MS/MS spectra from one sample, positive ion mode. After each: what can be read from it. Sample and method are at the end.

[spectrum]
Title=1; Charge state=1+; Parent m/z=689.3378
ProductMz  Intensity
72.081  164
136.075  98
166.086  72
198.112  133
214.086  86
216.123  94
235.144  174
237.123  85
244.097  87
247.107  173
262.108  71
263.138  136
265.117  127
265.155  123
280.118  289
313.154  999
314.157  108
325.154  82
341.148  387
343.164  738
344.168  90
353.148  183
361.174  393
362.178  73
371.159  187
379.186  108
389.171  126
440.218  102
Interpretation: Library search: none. Formula: undetermined. By mass alone: 166.086 C9H12NO2+, 136.075 C8H10NO+. Eluted at 1878 s.

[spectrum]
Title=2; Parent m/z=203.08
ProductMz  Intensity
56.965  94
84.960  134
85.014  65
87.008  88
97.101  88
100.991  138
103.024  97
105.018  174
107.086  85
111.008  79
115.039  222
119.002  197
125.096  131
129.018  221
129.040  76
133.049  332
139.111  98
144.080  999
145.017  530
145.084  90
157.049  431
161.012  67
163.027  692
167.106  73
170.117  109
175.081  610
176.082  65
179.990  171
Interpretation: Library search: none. Formula: undetermined. By mass alone: 157.049 C7H9O4+, 144.080 C10H10N+, 133.049 C5H9O4+, 129.018 C5H5O4+, 125.096 C8H13O+, 107.086 C8H11+. Eluted at 1879 s.

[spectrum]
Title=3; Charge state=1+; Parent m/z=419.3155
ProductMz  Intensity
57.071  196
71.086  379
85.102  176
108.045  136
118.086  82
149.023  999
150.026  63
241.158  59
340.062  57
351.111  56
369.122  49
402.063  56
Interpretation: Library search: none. Formula: undetermined. By mass alone: 118.086 C5H12NO2+, 108.045 C6H6NO+. Eluted at 1879 s.

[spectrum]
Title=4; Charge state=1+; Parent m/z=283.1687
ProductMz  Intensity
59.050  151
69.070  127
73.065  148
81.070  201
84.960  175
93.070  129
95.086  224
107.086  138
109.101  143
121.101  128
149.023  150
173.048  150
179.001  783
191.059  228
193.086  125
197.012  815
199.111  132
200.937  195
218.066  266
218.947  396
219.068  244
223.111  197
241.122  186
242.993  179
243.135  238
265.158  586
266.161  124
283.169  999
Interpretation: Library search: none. Formula: undetermined. By mass alone: 109.101 C8H13+, 107.086 C8H11+, 95.086 C7H11+, 93.070 C7H9+. Eluted at 1880 s.

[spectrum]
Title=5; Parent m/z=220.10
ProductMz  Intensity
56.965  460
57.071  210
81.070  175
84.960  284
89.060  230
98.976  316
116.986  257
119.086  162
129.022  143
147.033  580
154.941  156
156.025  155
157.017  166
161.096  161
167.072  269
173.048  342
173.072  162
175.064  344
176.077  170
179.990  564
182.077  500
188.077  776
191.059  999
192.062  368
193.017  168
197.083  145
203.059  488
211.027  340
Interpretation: Likely calcium adduct ion: CaC9H19NONa+. Eluted at 1880 s.

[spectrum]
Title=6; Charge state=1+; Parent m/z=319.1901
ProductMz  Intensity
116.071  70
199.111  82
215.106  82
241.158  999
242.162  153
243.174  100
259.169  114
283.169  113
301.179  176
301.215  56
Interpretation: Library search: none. Formula: undetermined. By mass alone: 116.071 C5H10NO2+. Eluted at 1882 s.

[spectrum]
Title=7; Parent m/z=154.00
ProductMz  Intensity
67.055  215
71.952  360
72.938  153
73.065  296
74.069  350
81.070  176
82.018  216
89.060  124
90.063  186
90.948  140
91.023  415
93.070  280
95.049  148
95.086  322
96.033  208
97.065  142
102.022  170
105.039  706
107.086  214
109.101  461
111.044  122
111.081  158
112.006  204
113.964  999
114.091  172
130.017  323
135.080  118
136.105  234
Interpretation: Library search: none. Formula: undetermined. Eluted at 1884 s.

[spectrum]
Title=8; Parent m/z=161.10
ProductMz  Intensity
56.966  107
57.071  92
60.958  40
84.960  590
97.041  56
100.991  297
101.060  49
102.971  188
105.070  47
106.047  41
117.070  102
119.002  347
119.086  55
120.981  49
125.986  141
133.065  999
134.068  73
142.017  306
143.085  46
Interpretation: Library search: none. Formula: undetermined. Eluted at 1884 s.

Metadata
Organism: Aspergillus wentii
Instrument: Q Exactive
Data set: FAC-MS A terreus
Tags: FAC-MS
MassIVE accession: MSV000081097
